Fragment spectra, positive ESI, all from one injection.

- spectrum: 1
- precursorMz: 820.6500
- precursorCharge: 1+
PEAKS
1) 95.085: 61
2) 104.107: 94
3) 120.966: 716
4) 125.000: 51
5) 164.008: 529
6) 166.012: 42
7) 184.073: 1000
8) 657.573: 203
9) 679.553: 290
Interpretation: Low-mass fragments fit 104.107 C5H14NO+, 95.085 C7H11+. Elutes at 57.9 min.

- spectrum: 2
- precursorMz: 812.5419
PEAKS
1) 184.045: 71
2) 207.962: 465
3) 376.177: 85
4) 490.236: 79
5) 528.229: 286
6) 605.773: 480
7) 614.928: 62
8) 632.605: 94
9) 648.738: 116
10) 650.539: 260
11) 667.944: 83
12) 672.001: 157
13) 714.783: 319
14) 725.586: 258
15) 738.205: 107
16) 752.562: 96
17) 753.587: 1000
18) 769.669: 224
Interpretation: Best ion formula, uncertain: C44H79NO10P+. Elutes at 59.2 min.

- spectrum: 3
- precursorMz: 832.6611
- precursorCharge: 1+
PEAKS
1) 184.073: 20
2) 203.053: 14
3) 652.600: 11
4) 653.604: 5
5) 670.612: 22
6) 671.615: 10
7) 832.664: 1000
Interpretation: Neutral losses: C6H10O5 to 670.612, C6H12O6 to 652.600. Elutes at 60.8 min.

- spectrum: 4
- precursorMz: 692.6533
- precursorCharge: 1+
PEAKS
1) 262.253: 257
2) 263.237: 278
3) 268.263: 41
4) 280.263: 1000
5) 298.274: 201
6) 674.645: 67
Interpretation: Probably Cer 44:2;O3, C44H85NO4, as [M+H]+. (p = 0.89). Elutes at 63.6 min.
Peaks:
  674.645 C44H84NO3+ loss of H2O
  298.274 C18H36NO2+
  280.263 C18H34NO+
  268.263 C17H34NO+
  263.237 C18H31O+
  262.253 C18H32N+

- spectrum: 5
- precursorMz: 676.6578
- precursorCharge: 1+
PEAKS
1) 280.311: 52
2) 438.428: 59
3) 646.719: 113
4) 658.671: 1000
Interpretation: Composition C44H86NO3+; not identified further. A better scan would help confirm this. Some main peaks are unassigned, so the spectrum may be mixed. Elutes at 64.7 min.

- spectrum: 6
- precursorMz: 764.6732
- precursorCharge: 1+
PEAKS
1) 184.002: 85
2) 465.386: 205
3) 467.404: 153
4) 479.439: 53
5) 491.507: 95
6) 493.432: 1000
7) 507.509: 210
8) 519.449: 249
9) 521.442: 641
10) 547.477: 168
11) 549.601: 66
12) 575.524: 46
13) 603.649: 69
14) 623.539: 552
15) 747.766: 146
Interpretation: Composition C47H90NO6+; not identified further. Elutes at 67.8 min.

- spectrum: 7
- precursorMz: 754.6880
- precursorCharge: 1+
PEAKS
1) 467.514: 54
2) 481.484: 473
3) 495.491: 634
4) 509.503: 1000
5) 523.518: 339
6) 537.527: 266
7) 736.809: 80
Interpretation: Composition C46H92NO6+; not identified further. A better scan would help confirm this. Elutes at 69.0 min.

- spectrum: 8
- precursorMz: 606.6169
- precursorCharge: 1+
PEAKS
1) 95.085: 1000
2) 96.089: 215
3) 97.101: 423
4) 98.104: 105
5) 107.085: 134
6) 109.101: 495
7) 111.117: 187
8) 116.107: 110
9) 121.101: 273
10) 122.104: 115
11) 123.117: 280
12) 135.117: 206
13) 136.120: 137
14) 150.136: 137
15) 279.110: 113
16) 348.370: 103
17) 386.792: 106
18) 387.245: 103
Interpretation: A weak lead: FA 40:2, C40H76O2, [M+NH4]+. (p = 0.53). Elutes at 71.0 min.
Peaks:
  135.117 C10H15+
  123.117 C9H15+
  121.101 C9H13+
  111.117 C8H15+
  109.101 C8H13+
  107.085 C8H11+
  97.101 C7H13+
  95.085 C7H11+

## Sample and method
Organism: Mus musculus
Mass spectrometer: LTQ Orbitrap Velos
Preparation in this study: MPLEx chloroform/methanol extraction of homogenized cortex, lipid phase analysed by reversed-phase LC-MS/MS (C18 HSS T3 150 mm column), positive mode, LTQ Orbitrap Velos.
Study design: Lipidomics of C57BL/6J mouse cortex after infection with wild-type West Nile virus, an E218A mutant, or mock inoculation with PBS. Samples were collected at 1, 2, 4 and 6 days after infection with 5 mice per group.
Sample metadata: method: LC-MS/MS lipidomics, positive mode, C18 150 mm; extract: MPLEx chloroform/methanol, lipid phase; material: brain cortex; strain: C57BL/6J; treatment: wild-type West Nile virus; time: 1 days
Title: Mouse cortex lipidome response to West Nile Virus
Tags: omics, lipidomics, WNV
MassIVE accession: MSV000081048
